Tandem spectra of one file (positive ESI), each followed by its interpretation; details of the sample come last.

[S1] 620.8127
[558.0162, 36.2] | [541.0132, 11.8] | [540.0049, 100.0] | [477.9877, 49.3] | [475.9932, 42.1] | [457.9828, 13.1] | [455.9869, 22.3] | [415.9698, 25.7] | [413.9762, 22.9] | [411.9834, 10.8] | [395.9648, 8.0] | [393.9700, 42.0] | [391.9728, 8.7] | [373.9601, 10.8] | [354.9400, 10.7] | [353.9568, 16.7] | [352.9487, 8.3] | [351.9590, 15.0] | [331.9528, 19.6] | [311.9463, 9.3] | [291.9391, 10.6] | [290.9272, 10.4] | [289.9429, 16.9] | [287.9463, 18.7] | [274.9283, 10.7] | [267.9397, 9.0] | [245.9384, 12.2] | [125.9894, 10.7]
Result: Reads as inorganic or metal-containing ion. Retention time: 339 s.

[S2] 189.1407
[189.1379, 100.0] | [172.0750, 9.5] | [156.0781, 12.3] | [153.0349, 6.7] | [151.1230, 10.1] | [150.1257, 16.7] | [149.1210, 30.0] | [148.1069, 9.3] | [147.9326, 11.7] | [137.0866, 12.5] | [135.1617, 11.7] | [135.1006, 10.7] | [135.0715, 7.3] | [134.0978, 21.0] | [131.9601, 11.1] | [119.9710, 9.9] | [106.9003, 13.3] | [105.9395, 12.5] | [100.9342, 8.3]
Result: The ion is C12H17N2+. This scan alone may not settle the call. Retention time: 743 s.

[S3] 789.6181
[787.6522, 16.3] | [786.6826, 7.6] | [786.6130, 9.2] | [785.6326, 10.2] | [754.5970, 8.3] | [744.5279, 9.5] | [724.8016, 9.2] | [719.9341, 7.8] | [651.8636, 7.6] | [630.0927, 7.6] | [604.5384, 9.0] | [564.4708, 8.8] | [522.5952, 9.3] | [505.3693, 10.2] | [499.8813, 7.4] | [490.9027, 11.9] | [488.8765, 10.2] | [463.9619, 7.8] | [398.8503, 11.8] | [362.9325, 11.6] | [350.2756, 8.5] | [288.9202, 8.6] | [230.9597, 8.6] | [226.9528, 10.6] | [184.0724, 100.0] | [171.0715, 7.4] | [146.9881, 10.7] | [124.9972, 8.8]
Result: Peaks explained: 564.4708 C31H67NO5P+, 522.5952 C36H76N+, 184.0724 C5H15NO4P+, 124.9972 C4HN2O3+. Tentative composition C43H86N2O8P+. Retention time: 746 s.

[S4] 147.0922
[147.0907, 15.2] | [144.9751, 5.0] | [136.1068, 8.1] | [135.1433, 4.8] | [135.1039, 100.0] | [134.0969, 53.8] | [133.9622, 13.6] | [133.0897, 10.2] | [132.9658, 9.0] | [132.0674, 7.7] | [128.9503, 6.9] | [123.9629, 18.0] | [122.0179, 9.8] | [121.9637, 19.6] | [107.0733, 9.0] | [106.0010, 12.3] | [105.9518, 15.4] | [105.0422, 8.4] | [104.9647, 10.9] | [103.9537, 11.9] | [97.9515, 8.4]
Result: Tentative composition C9H11N2+. This spectrum alone may not be enough to confirm it. Some main peaks are unassigned, so the spectrum may be mixed. Retention time: 747 s.

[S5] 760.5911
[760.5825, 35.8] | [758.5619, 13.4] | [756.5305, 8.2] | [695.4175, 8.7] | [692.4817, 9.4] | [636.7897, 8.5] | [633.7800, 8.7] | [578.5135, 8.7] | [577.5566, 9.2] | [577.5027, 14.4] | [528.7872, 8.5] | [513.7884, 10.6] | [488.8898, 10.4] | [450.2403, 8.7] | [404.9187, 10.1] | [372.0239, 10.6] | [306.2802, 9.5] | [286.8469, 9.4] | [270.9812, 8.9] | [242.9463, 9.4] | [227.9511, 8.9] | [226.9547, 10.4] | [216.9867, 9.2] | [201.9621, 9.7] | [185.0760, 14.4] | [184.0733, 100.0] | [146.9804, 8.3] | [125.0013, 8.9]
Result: Likely the lipid PC 34:1 (C42H82NO8P, [M+H]+). Retention time: 749 s.

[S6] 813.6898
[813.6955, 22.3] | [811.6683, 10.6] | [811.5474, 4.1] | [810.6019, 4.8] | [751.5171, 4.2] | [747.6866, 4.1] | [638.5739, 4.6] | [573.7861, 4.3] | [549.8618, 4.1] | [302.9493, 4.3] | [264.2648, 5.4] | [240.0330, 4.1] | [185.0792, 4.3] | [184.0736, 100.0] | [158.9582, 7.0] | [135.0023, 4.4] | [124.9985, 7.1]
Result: Likely the lipid SM 42:2;O2 (C47H93N2O6P, [M+H]+). Retention time: 751 s.

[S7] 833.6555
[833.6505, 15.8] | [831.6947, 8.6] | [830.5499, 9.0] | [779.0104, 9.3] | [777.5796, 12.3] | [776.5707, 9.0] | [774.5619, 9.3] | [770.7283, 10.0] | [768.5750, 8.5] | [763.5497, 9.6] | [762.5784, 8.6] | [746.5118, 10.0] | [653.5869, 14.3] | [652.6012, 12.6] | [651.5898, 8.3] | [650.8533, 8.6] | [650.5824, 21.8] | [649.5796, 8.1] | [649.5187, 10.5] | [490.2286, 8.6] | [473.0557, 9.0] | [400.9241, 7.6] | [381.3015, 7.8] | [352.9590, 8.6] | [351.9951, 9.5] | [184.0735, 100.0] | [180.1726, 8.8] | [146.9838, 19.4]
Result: Losses from the precursor: C6H12O6 to 653.5869. Main product ions: 777.5796 C45H82N2O6P+, 652.6012 C44H78NO2+, 146.9838 C4H4O4P+. Tentative composition C49H90N2O6P+. Retention time: 757 s.

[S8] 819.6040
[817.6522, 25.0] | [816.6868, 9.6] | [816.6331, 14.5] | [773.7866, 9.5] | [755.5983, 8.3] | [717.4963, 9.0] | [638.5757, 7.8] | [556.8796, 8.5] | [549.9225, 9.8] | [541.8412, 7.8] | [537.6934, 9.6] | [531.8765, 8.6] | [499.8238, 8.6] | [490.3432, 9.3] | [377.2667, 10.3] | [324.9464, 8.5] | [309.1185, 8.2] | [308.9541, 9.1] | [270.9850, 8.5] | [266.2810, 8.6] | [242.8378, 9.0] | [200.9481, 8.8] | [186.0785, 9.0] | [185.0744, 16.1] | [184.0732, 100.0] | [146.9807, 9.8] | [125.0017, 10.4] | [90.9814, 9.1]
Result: Fragments: 717.4963 C41H70N2O6P+, 490.3432 C29H49NO3P+, 266.2810 C18H36N+. Tentative composition C47H84N2O7P+. Retention time: 779 s.

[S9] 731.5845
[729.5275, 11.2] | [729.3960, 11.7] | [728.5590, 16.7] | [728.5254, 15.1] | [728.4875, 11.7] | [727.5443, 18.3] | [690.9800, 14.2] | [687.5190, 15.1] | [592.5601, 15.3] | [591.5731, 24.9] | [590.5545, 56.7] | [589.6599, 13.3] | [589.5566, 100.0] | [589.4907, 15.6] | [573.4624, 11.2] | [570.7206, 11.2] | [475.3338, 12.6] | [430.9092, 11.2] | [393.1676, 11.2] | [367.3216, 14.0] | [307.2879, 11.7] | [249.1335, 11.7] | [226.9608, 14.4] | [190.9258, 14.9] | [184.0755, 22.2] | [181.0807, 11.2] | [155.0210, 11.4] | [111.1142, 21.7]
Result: Tentative composition C41H81NO7P+. What was isolated is the M+1 isotope of that ion. Retention time: 824 s.

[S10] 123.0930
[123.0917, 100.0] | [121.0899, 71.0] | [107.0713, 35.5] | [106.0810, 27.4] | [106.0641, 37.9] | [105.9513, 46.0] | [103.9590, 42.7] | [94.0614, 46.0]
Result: The ion is C7H11N2+. This scan alone may not settle the call. Retention time: 865 s.

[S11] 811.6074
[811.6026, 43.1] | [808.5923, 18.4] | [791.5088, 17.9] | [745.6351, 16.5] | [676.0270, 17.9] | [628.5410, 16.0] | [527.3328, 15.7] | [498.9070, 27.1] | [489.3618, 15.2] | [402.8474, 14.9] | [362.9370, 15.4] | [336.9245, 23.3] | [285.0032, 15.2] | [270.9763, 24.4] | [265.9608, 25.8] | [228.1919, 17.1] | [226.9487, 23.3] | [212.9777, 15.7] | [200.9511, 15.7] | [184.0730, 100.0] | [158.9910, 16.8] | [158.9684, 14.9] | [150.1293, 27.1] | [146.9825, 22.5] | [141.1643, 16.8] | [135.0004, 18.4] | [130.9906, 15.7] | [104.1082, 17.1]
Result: Low-mass fragments fit 141.1643 C10H21+, 104.1082 C5H14NO+. Often a marker: 104.1082 (choline); isomers are possible. Retention time: 870 s.

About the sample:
Organism: Actinomyces bovis
MS platform: maXis
Preparation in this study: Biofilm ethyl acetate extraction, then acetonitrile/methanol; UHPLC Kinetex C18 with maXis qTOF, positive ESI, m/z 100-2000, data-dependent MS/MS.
Material: biofilm extract
Project: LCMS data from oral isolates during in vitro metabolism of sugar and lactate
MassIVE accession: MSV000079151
